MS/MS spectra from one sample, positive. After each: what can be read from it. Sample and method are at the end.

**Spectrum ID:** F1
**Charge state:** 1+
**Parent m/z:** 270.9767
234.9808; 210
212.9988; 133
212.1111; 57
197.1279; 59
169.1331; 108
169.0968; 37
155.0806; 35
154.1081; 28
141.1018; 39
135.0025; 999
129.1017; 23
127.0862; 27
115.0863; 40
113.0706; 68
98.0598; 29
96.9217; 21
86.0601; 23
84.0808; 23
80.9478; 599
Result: Formula: undetermined. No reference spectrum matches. Retention time: 0.4 min.

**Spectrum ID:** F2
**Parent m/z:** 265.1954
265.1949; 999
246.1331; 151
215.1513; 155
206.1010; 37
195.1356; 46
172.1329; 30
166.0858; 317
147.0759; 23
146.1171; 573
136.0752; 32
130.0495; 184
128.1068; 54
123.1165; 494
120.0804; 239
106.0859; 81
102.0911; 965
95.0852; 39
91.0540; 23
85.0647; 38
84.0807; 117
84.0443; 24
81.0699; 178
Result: Fragments with one fitting formula: 146.1171 C7H16NO2+, 106.0859 C4H12NO2+, 102.0911 C5H12NO+, 81.0699 C6H9+. Formula: undetermined. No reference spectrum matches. Retention time: 1.6 min.

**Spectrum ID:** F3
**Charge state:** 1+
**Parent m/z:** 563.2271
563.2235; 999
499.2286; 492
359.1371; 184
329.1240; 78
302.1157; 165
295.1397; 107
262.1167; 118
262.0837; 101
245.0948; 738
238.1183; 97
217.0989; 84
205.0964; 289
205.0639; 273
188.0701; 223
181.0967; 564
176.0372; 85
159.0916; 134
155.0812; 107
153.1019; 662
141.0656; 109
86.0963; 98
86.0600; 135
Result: Fragments with one fitting formula: 159.0916 C10H11N2+, 155.0812 C7H11N2O2+, 153.1019 C8H13N2O+, 141.0656 C6H9N2O2+, 86.0963 C5H12N+, 86.0600 C4H8NO+. Formula candidates: C25H35N6O7S+, score 0.10. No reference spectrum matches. Retention time: 1.8 min.

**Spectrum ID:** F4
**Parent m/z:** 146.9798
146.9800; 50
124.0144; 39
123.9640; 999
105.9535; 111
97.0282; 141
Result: Reads as inorganic or metal-containing ion. Estimated probability 0.65. Retention time: 3.6 min.

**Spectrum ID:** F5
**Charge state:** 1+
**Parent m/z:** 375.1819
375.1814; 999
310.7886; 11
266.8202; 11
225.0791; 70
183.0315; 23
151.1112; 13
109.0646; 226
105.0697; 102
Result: Ion formula probably C21H28ClN2O2+. Estimated probability 0.57. Retention time: 4.1 min.
Assigned peaks: m/z 375.1814 precursor; m/z 225.0791 C11H14ClN2O+ loss of C10H14O; m/z 183.0315 C8H8ClN2O+ loss of C13H20O; m/z 151.1112 C10H15O+; m/z 109.0646 C7H9O+; m/z 105.0697 C8H9+

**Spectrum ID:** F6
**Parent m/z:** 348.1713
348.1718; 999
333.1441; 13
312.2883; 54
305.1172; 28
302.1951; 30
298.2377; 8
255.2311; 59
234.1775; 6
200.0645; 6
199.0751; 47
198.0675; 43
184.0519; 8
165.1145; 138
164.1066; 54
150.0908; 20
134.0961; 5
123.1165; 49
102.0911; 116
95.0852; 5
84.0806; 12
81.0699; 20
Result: Fragments with one fitting formula: 164.1066 C10H14NO+, 150.0908 C9H12NO+, 123.1165 C9H15+, 102.0911 C5H12NO+, 84.0806 C5H10N+, 81.0699 C6H9+. Formula: undetermined. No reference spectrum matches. Retention time: 5.3 min.

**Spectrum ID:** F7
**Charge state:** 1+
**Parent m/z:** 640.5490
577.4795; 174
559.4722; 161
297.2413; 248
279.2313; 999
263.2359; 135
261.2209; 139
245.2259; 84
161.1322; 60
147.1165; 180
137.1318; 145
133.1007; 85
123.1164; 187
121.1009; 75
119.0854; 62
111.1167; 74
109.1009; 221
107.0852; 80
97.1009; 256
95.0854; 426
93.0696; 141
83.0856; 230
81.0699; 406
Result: Ion formula probably C38H74NO6+. Retention time: 7.2 min.
Assigned peaks: m/z 577.4795 C36H65O5+ loss of C2H9NO; m/z 559.4722 C36H63O4+ loss of C2H11NO2; m/z 297.2413 C18H33O3+; m/z 279.2313 C18H31O2+; m/z 263.2359 C18H31O+; m/z 261.2209 C18H29O+; m/z 245.2259 C18H29+; m/z 161.1322 C12H17+; m/z 147.1165 C11H15+; m/z 137.1318 C10H17+; m/z 133.1007 C10H13+; m/z 123.1164 C9H15+; m/z 121.1009 C9H13+; m/z 119.0854 C9H11+; m/z 111.1167 C8H15+; m/z 109.1009 C8H13+; m/z 107.0852 C8H11+; m/z 97.1009 C7H13+; m/z 95.0854 C7H11+; m/z 93.0696 C7H9+; m/z 83.0856 C6H11+; m/z 81.0699 C6H9+

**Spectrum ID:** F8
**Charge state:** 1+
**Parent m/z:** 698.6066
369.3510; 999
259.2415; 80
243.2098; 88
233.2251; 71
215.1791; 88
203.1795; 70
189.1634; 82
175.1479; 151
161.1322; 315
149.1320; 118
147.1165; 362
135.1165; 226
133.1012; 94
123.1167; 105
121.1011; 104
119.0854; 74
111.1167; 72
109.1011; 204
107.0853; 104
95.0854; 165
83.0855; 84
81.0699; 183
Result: Likely formula C45H76O4 ([M+NH4]+, ion C45H80NO4+). Estimated probability 0.81. Retention time: 8.9 min.
Assigned peaks: m/z 369.3510 C27H45+; m/z 259.2415 C19H31+; m/z 243.2098 C18H27+; m/z 233.2251 C17H29+; m/z 215.1791 C16H23+; m/z 203.1795 C15H23+; m/z 189.1634 C14H21+; m/z 175.1479 C13H19+; m/z 161.1322 C12H17+; m/z 149.1320 C11H17+; m/z 147.1165 C11H15+; m/z 135.1165 C10H15+; m/z 133.1012 C10H13+; m/z 123.1167 C9H15+; m/z 121.1011 C9H13+; m/z 119.0854 C9H11+; m/z 111.1167 C8H15+; m/z 109.1011 C8H13+; m/z 107.0853 C8H11+; m/z 95.0854 C7H11+; m/z 83.0855 C6H11+; m/z 81.0699 C6H9+

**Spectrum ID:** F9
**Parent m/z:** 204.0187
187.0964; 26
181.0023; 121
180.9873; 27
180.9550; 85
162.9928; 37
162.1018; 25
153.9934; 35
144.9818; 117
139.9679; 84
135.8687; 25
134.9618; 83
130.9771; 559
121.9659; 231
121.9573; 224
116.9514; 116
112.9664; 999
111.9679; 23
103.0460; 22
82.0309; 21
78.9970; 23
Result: Reads as inorganic or metal-containing ion. Estimated probability 0.80. Retention time: 9.7 min.

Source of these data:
Sample origin: Homo sapiens
Mass spectrometer: Q Exactive
Sample: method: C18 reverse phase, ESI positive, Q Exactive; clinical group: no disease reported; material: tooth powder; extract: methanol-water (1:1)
Study: phase2 1000 teeth
Tags: Teeth, Stains
